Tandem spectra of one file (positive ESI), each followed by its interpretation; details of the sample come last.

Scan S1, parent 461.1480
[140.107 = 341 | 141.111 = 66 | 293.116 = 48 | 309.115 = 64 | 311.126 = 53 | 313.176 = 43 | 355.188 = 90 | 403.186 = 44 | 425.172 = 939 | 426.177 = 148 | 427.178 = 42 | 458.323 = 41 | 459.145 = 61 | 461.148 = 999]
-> Likely formula C18H31ClN2O6S ([M+Na]+, ion C18H31ClN2NaO6S+). (p = 0.77). Retention time: 3.7 min.
Possible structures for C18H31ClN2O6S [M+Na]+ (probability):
- CSC1OC(C(NC(=O)C2CC(CC(C)=O)CN2C)C(C)Cl)C(O)C(O)C1O (in silico), p=0.05
- CSC1OC(C(NC(=O)C2CC(=CCCO)CN2C)C(C)Cl)C(O)C(O)C1O (in silico), p=0.05
- CSC1OC(C(NC(=O)C2NCC3CCCCOC32)C(C)Cl)C(O)C(O)C1O, p=0.03
- none of these, p=0.87
Annotated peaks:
- 461.148 C18H31ClN2NaO6S+ (precursor)
- 425.172 C18H30N2NaO6S+
- 355.188 C17H27N2O6+
- 313.176 C15H25N2O5+
- 140.107 C8H14NO+

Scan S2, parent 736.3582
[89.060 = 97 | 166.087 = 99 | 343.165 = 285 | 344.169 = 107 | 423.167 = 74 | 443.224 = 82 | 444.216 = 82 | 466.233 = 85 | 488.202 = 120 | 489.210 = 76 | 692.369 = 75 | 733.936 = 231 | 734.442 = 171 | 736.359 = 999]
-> Precursor loses CO2 to 692.369. By mass alone: 89.060 C4H9O2+. Possible markers: 89.060 (polyethylene glycol unit). No confident formula. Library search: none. Retention time: 3.9 min.

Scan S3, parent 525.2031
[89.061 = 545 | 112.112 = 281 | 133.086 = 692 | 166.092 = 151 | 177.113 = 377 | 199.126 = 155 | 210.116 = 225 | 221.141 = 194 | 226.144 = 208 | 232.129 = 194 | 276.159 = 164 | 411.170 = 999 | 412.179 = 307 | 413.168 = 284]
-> By mass alone: 112.112 C7H14N+. No confident formula. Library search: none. Retention time: 3.9 min.

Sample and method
Organism: Homo sapiens
Instrument: maXis
Study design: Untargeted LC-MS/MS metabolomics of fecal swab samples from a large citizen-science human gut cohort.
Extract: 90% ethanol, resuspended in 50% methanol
Material: feces
Title: AmericanGut3K dataset
Repository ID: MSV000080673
